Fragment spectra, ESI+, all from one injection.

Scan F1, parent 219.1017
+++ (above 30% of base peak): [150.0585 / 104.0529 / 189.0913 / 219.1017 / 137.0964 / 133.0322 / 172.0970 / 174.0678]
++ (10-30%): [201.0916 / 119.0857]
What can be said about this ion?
Ion formula C13H15O3+; adduct and structure open. Estimated probability 1.00. RT 2.7 min.
Annotated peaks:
119.0857 C9H11+
137.0964 C9H13O+ loss of C4H2O2
174.0678 C11H10O2+•
189.0913 C12H13O2+ loss of CH2O
201.0916 C13H13O2+ loss of H2O
219.1017 C13H15O3+ (precursor)

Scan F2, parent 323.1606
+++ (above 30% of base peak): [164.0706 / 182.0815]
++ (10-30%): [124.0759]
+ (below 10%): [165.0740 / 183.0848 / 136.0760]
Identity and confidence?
Ion formula probably C16H23N2O5+. Estimated probability 0.51. RT 2.7 min.
Annotated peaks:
124.0759 C7H10NO+
136.0760 C8H10NO+
164.0706 C9H10NO2+
182.0815 C9H12NO3+

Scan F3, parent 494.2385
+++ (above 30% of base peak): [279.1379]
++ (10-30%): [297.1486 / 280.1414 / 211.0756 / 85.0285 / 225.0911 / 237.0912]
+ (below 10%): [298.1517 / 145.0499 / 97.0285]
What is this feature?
Likely formula C25H32O9 ([M+NH4]+, ion C25H36NO9+). RT 2.7 min.

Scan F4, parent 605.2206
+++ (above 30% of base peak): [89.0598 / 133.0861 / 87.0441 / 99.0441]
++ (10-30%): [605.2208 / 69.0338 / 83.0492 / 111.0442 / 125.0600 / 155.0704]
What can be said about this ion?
Small ions: 155.0704 C8H11O3+, 133.0861 C6H13O3+, 125.0600 C7H9O2+, 111.0442 C6H7O2+, 99.0441 C5H7O2+, 89.0598 C4H9O2+, 87.0441 C4H7O2+, 83.0492 C5H7O+, 69.0338 C4H5O+. RT 2.7 min.

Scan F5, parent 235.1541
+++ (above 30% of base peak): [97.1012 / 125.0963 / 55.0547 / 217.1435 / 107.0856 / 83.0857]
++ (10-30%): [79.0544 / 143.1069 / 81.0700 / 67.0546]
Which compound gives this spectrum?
A weak lead: MG 8:0;O, C11H22O5, [M+H]+. Estimated probability 0.75. RT 2.6 min.
Annotated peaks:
55.0547 C4H7+
67.0546 C5H7+
79.0544 C6H7+
81.0700 C6H9+
83.0857 C6H11+
97.1012 C7H13+
107.0856 C8H11+
125.0963 C8H13O+
143.1069 C8H15O2+ loss of C3H8O3
217.1435 C11H21O4+ loss of H2O

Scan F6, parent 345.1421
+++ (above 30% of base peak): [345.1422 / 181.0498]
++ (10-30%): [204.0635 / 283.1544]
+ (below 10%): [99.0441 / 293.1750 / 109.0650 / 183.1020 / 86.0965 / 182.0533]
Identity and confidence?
Likely formula C16H22N2O5 ([M+Na]+, ion C16H22N2NaO5+). This scan alone may not settle the call. Estimated probability 0.72. RT 2.7 min.
Annotated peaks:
86.0965 C5H12N+
99.0441 C5H7O2+
109.0650 C7H9O+
181.0498 C9H9O4+
183.1020 C10H15O3+
204.0635 C9H11NNaO3+
345.1422 C16H22N2NaO5+ (precursor)

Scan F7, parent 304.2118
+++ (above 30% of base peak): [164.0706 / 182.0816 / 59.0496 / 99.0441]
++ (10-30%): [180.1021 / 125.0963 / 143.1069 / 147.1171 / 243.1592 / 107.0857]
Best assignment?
Ion formula probably C15H30NO5+. This scan alone may not settle the call. Estimated probability 0.79. RT 2.7 min.
Annotated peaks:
59.0496 C3H7O+
99.0441 C5H7O2+
107.0857 C8H11+
125.0963 C8H13O+
143.1069 C8H15O2+
147.1171 C11H15+
164.0706 C9H10NO2+
243.1592 C13H23O4+ loss of C2H7NO

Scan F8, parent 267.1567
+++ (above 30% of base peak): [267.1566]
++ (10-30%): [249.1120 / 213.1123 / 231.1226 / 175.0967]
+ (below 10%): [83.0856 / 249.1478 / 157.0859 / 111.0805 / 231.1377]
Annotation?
Ion formula probably C13H24NaO4+. This scan alone may not settle the call. RT 2.6 min.

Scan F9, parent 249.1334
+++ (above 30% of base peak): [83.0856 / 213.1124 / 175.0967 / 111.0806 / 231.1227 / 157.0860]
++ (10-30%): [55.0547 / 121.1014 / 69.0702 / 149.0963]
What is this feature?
A weak lead: MG 8:1;O2, C11H20O6, [M+H]+. Estimated probability 0.57. RT 2.6 min.
Annotated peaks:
55.0547 C4H7+
69.0702 C5H9+
83.0856 C6H11+
111.0806 C7H11O+
121.1014 C9H13+
149.0963 C10H13O+
157.0860 C8H13O3+ loss of C3H8O3
175.0967 C8H15O4+ loss of C3H6O2
213.1124 C11H17O4+ loss of 2 H2O
231.1227 C11H19O5+ loss of H2O

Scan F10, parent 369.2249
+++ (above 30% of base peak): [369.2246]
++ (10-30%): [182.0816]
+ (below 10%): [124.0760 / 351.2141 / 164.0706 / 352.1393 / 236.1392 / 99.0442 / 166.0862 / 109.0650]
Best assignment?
Precursor loses H2O to 351.2141. Small ions: 124.0760 C7H10NO+, 109.0650 C7H9O+, 99.0442 C5H7O2+. RT 2.7 min.

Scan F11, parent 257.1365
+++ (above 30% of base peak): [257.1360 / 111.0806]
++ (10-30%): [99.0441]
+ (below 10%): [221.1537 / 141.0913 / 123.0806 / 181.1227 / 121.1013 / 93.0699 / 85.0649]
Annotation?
Ion formula probably C11H22NaO5+. This ion alone may not settle the call. Estimated probability 0.85. RT 2.6 min.
Annotated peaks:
85.0649 C5H9O+
93.0699 C7H9+
99.0441 C5H7O2+
111.0806 C7H11O+
121.1013 C9H13+
123.0806 C8H11O+
141.0913 C8H13O2+
181.1227 C11H17O2+ loss of H5NaO3
257.1360 C11H22NaO5+ (precursor)

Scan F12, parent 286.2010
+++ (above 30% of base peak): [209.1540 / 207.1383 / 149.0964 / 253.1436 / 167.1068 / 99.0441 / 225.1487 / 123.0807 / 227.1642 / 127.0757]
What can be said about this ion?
Ion formula probably C15H28NO4+. Estimated probability 0.63. RT 2.7 min.
Annotated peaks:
99.0441 C5H7O2+
123.0807 C8H11O+
127.0757 C7H11O2+
149.0964 C10H13O+
167.1068 C10H15O2+
207.1383 C13H19O2+ loss of C2H9NO2
209.1540 C13H21O2+ loss of C2H7NO2
225.1487 C13H21O3+ loss of C2H7NO
227.1642 C13H23O3+ loss of C2H5NO

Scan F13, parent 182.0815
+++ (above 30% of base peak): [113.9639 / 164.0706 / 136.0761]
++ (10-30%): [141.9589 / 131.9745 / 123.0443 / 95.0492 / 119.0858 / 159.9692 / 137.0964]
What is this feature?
Likely formula C9H11NO3 ([M+H]+, ion C9H12NO3+). Estimated probability 0.87. RT 2.7 min.
Annotated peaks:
95.0492 C6H7O+ loss of C3H5NO2
123.0443 C7H7O2+ loss of C2H5NO
136.0761 C8H10NO+ loss of CH2O2
164.0706 C9H10NO2+ loss of H2O

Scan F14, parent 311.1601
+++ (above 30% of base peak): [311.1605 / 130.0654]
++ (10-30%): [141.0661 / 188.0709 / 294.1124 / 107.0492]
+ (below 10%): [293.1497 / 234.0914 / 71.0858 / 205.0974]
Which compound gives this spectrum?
Likely formula C15H22N2O5 ([M+H]+, ion C15H23N2O5+). This scan alone may not settle the call. Estimated probability 0.72. RT 2.6 min.
Annotated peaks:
71.0858 C5H11+
107.0492 C7H7O+
130.0654 C9H8N+
141.0661 C6H9N2O2+
205.0974 C11H13N2O2+
293.1497 C15H21N2O4+ loss of H2O
311.1605 C15H23N2O5+ (precursor)

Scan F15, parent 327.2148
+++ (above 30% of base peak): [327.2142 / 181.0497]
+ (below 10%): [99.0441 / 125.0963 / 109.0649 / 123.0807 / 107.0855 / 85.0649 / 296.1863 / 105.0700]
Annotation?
Small ions: 125.0963 C8H13O+, 123.0807 C8H11O+, 109.0649 C7H9O+, 107.0855 C8H11+, 105.0700 C8H9+, 99.0441 C5H7O2+, 85.0649 C5H9O+. RT 2.7 min.
